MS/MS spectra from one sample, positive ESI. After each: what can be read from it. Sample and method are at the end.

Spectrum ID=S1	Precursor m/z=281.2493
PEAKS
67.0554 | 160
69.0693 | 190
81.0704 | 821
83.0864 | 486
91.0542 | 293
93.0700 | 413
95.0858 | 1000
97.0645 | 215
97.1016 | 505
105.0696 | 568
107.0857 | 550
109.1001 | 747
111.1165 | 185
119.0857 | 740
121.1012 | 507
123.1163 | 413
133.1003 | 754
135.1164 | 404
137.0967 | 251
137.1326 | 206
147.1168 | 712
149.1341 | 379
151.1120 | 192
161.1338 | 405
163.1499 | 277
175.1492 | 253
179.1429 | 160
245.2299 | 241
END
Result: Best ion formula, uncertain: C18H33O2+. Confidence 0.80. Elutes at 515 s.
Peak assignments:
- 179.1429 C12H19O+
- 151.1120 C10H15O+
- 149.1341 C11H17+
- 147.1168 C11H15+
- 137.1326 C10H17+
- 137.0967 C9H13O+
- 135.1164 C10H15+
- 133.1003 C10H13+
- 123.1163 C9H15+
- 121.1012 C9H13+
- 119.0857 C9H11+
- 111.1165 C8H15+
- 109.1001 C8H13+
- 107.0857 C8H11+
- 105.0696 C8H9+
- 97.1016 C7H13+
- 97.0645 C6H9O+
- 95.0858 C7H11+
- 93.0700 C7H9+
- 91.0542 C7H7+
- 83.0864 C6H11+
- 81.0704 C6H9+
- 69.0693 C5H9+
- 67.0554 C5H7+

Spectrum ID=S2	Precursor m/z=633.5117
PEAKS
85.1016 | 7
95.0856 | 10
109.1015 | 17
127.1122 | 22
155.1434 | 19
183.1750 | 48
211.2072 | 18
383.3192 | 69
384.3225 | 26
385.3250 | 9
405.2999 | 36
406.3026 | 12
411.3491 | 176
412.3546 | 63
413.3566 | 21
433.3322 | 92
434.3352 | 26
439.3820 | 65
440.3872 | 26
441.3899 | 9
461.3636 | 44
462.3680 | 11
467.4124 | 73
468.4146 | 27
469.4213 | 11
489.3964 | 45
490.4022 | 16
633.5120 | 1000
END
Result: Ion C37H70NaO6+, likely [M+Na]+ of C37H70O6; structure open. Likely class: Glycerolipids. This scan alone may not settle the call. Confidence 0.92. Elutes at 515 s.
Peak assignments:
- 633.5120 C37H70NaO6+ (precursor)
- 489.3964 C29H54NaO4+
- 469.4213 C29H57O4+
- 467.4124 C29H55O4+
- 461.3636 C27H50NaO4+
- 439.3820 C27H51O4+
- 433.3322 C25H46NaO4+
- 411.3491 C25H47O4+
- 405.2999 C23H42NaO4+
- 383.3192 C23H43O4+
- 211.2072 C14H27O+
- 183.1750 C12H23O+
- 155.1434 C10H19O+
- 127.1122 C8H15O+
- 109.1015 C8H13+
- 95.0856 C7H11+
- 85.1016 C6H13+

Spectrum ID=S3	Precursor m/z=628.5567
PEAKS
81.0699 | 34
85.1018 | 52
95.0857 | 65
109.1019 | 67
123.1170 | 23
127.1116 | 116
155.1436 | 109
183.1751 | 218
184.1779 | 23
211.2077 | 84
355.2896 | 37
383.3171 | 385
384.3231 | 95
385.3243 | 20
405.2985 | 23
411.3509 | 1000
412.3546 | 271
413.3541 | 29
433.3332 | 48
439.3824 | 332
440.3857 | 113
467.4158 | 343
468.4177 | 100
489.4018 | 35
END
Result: Ion C37H74NO6+, likely [M+NH4]+ of C37H70O6; structure open. This scan alone may not settle the call. Confidence 0.81. Elutes at 523 s.
Peak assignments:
- 439.3824 C27H51O4+
- 411.3509 C25H47O4+
- 383.3171 C23H43O4+
- 211.2077 C14H27O+
- 183.1751 C12H23O+
- 155.1436 C10H19O+
- 127.1116 C8H15O+
- 109.1019 C8H13+
- 95.0857 C7H11+
- 85.1018 C6H13+

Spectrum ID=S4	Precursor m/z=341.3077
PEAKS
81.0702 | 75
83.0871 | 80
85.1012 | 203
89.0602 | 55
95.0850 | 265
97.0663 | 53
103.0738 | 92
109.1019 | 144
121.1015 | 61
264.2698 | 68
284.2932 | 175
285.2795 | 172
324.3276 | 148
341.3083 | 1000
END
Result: Tentatively the lipid MG 18:0 (C21H42O4, [M+H-H2O]+). Confidence 0.64. Elutes at 541 s.
Peak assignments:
- 341.3083 C21H41O3+ (precursor)
- 285.2795 C18H37O2+ (loss of C3H4O)
- 121.1015 C9H13+
- 109.1019 C8H13+
- 103.0738 C5H11O2+
- 97.0663 C6H9O+
- 95.0850 C7H11+
- 85.1012 C6H13+
- 83.0871 C6H11+
- 81.0702 C6H9+

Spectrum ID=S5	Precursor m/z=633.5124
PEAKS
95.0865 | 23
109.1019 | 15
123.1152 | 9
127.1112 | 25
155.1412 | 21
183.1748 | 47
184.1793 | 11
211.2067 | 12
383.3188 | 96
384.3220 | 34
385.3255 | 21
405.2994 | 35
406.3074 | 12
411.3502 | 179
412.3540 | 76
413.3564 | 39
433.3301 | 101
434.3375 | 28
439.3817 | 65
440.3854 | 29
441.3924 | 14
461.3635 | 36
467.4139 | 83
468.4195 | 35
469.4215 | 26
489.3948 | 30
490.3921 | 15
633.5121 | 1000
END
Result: Ion C37H70NaO6+, likely [M+Na]+ of C37H70O6; structure open. This scan alone may not settle the call. Confidence 0.76. Elutes at 547 s.
Peak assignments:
- 633.5121 C37H70NaO6+ (precursor)
- 489.3948 C29H54NaO4+
- 469.4215 C29H57O4+
- 467.4139 C29H55O4+
- 461.3635 C27H50NaO4+
- 441.3924 C27H53O4+
- 439.3817 C27H51O4+
- 433.3301 C25H46NaO4+
- 411.3502 C25H47O4+
- 405.2994 C23H42NaO4+
- 383.3188 C23H43O4+
- 211.2067 C14H27O+
- 183.1748 C12H23O+
- 155.1412 C10H19O+
- 127.1112 C8H15O+
- 109.1019 C8H13+
- 95.0865 C7H11+

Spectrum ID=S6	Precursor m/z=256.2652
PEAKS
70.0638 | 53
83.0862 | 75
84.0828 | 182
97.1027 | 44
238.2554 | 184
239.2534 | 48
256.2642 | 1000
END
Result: Ion C16H34NO+, likely [M+H]+ of C16H33NO; structure open. Elutes at 550 s.

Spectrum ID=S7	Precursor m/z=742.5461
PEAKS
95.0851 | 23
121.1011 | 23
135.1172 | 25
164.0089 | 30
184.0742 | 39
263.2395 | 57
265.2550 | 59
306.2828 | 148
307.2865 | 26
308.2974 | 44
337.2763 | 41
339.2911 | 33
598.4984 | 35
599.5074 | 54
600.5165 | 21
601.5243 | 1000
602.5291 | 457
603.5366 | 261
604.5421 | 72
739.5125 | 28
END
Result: Ion formula C41H77NO8P+; adduct and structure open. Elutes at 552 s.

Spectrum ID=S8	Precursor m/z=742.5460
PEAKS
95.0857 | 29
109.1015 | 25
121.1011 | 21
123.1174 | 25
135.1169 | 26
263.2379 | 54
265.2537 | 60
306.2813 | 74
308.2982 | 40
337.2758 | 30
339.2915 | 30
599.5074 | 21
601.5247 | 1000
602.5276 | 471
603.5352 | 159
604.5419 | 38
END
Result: Ion formula C41H77NO8P+; adduct and structure open. Elutes at 557 s.

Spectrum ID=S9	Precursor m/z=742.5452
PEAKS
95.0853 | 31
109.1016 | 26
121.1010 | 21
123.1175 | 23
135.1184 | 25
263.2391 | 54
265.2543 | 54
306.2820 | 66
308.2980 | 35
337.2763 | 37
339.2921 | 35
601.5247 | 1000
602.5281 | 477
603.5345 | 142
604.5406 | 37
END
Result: Ion formula C41H77NO8P+; adduct and structure open. Elutes at 559 s.

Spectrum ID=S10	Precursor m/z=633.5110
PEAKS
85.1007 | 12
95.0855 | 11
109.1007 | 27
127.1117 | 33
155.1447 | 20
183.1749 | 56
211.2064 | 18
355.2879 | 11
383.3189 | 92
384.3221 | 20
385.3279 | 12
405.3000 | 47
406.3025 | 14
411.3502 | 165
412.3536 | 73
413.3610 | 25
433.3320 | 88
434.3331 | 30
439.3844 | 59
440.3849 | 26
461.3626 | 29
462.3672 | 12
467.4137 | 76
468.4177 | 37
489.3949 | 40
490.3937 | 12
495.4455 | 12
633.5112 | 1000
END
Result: Ion C37H70NaO6+, likely [M+Na]+ of C37H70O6; structure open. Likely class: Glycerolipids. This scan alone may not settle the call. Confidence 0.81. Elutes at 577 s.
Peak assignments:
- 633.5112 C37H70NaO6+ (precursor)
- 495.4455 C31H59O4+
- 489.3949 C29H54NaO4+
- 467.4137 C29H55O4+
- 461.3626 C27H50NaO4+
- 433.3320 C25H46NaO4+
- 413.3610 C25H49O4+
- 411.3502 C25H47O4+
- 405.3000 C23H42NaO4+
- 385.3279 C23H45O4+
- 383.3189 C23H43O4+
- 355.2879 C21H39O4+
- 211.2064 C14H27O+
- 183.1749 C12H23O+
- 127.1117 C8H15O+
- 109.1007 C8H13+
- 95.0855 C7H11+
- 85.1007 C6H13+

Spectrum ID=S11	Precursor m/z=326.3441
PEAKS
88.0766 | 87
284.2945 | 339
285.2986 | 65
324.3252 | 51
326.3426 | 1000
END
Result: Ion C21H44NO+, likely [M+H]+ of C21H43NO; structure open. This scan alone may not settle the call. Confidence 0.82. Elutes at 580 s.
Peak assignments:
- 326.3426 C21H44NO+ (precursor)
- 284.2945 C18H38NO+ (loss of C3H6)
- 88.0766 C4H10NO+

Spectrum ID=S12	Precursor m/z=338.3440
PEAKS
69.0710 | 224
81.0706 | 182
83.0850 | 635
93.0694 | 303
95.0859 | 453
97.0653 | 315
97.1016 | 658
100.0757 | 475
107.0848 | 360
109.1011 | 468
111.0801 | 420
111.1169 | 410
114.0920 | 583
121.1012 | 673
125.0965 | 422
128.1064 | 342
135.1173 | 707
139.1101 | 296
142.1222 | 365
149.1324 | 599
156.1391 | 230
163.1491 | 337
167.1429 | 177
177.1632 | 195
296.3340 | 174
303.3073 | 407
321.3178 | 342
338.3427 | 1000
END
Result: Tentatively the lipid FA 22:1 amide (C22H43NO, [M+H]+). Confidence 0.98. Elutes at 582 s.
Peak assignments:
- 338.3427 C22H44NO+ (precursor)
- 321.3178 C22H41O+ (loss of NH3)
- 303.3073 C22H39+ (loss of H2O + NH3)
- 296.3340 C20H42N+ (loss of C2H2O)
- 177.1632 C13H21+
- 167.1429 C11H19O+
- 163.1491 C12H19+
- 156.1391 C9H18NO+
- 149.1324 C11H17+
- 142.1222 C8H16NO+
- 139.1101 C9H15O+
- 135.1173 C10H15+
- 128.1064 C7H14NO+
- 125.0965 C8H13O+
- 121.1012 C9H13+
- 114.0920 C6H12NO+
- 111.1169 C8H15+
- 111.0801 C7H11O+
- 109.1011 C8H13+
- 107.0848 C8H11+
- 100.0757 C5H10NO+
- 97.1016 C7H13+
- 97.0653 C6H9O+
- 95.0859 C7H11+
- 93.0694 C7H9+
- 83.0850 C6H11+
- 81.0706 C6H9+
- 69.0710 C5H9+

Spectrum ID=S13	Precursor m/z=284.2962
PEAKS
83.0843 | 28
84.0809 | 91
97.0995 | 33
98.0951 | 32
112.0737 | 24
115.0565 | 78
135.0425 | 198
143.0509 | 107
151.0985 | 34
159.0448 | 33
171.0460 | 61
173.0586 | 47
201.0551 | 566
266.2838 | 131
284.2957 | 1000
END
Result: Best ion formula, uncertain: C18H38NO+. Elutes at 584 s.

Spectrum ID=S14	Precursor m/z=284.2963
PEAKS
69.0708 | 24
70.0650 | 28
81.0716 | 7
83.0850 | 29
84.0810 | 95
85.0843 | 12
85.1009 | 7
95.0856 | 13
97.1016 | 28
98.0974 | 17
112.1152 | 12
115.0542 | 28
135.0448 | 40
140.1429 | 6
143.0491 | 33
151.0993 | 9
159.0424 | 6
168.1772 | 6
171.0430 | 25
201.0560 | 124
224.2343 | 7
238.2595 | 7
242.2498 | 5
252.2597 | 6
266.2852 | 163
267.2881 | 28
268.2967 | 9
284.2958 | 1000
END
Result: Ion C18H38NO+, likely [M+H]+ of C18H37NO; structure open. Confidence 0.84. Elutes at 585 s.
Peak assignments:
- 284.2958 C18H38NO+ (precursor)
- 266.2852 C18H36N+ (loss of H2O)
- 224.2343 C15H30N+ (loss of C3H8O)
- 98.0974 C6H12N+
- 97.1016 C7H13+
- 95.0856 C7H11+
- 85.1009 C6H13+
- 84.0810 C5H10N+
- 83.0850 C6H11+
- 81.0716 C6H9+
- 70.0650 C4H8N+
- 69.0708 C5H9+

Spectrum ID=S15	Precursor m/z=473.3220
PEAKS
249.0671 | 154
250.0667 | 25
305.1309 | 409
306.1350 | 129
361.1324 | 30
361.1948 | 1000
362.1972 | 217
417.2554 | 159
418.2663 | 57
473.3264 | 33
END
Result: Ion C29H46O3P+, likely [M+H]+ of C29H45O3P; structure open. Likely class: Benzene and substituted derivatives. This scan alone may not settle the call. Confidence 0.87. Elutes at 587 s.
Structure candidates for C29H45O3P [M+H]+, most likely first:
- 22% CC(C)(C)c1ccc(OP(C)(=O)Oc2ccc(C(C)(C)C)cc2C(C)(C)C)c(C(C)(C)C)c1
- 12% bis(2,4-ditert-butylphenyl) methyl phosphite, COP(Oc1ccc(C(C)(C)C)cc1C(C)(C)C)Oc1ccc(C(C)(C)C)cc1C(C)(C)C
- 10% Cc1cc(C(C)(C)C)c(OP(O)Oc2ccc(C(C)(C)C)cc2C(C)(C)C)c(C(C)(C)C)c1
- 56% something else
Peak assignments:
- 417.2554 C25H38O3P+ (loss of C4H8)
- 361.1948 C21H30O3P+
- 305.1309 C17H22O3P+

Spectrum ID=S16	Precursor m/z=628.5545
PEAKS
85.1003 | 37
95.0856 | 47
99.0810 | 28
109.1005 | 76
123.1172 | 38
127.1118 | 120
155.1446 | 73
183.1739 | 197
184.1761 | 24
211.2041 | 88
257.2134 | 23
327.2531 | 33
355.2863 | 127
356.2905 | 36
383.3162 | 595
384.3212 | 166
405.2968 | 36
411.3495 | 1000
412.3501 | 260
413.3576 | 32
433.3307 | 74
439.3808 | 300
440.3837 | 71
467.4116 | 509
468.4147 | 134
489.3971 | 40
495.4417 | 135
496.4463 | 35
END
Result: Best ion formula, uncertain: C37H74NO6+. Elutes at 591 s.
Peak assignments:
- 495.4417 C31H59O4+
- 467.4116 C29H55O4+
- 439.3808 C27H51O4+
- 411.3495 C25H47O4+
- 383.3162 C23H43O4+
- 355.2863 C21H39O4+
- 211.2041 C14H27O+
- 183.1739 C12H23O+
- 155.1446 C10H19O+
- 127.1118 C8H15O+
- 109.1005 C8H13+
- 95.0856 C7H11+

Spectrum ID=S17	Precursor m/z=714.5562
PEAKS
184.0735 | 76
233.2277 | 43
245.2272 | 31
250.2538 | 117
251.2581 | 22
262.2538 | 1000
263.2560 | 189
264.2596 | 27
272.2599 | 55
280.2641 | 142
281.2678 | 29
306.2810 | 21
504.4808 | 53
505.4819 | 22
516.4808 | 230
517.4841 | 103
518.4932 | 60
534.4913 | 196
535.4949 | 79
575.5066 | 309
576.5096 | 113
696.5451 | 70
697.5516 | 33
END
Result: Tentatively the lipid HexCer 34:2;O3 (C40H75NO9, [M+H]+). This scan alone may not settle the call. Confidence 0.67. Elutes at 596 s.
Peak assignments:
- 696.5451 C40H74NO8+ (loss of H2O)
- 575.5066 C37H67O4+
- 534.4913 C34H64NO3+
- 518.4932 C34H64NO2+
- 516.4808 C34H62NO2+
- 504.4808 C33H62NO2+
- 280.2641 C18H34NO+
- 272.2599 C16H34NO2+
- 262.2538 C18H32N+
- 250.2538 C17H32N+
- 233.2277 C17H29+
- 184.0735 C12H10NO+

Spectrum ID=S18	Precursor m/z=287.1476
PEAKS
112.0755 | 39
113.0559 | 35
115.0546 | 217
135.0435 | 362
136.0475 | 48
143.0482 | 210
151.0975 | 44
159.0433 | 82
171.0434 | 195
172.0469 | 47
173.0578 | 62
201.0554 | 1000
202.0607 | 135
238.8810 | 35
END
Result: Ion formula C17H20NO3+; adduct and structure open. What was isolated is the M+1 isotope of that ion. Confidence 0.98. Elutes at 600 s.

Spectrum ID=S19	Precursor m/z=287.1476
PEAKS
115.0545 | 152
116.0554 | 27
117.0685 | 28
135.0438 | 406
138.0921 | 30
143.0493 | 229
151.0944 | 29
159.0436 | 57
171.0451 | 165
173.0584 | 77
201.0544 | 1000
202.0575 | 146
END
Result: Ion formula C17H20NO3+; adduct and structure open. What was isolated is the M+1 isotope of that ion. Confidence 0.94. Elutes at 604 s.

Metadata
Source given for the study: food metagenome
MS platform: maXis
Sample: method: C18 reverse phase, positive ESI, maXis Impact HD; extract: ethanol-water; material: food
Dataset: GFOP - Food - Plate1-26;28
Tags: Food, Global FoodOmics, GFOP, Beverage
Accession: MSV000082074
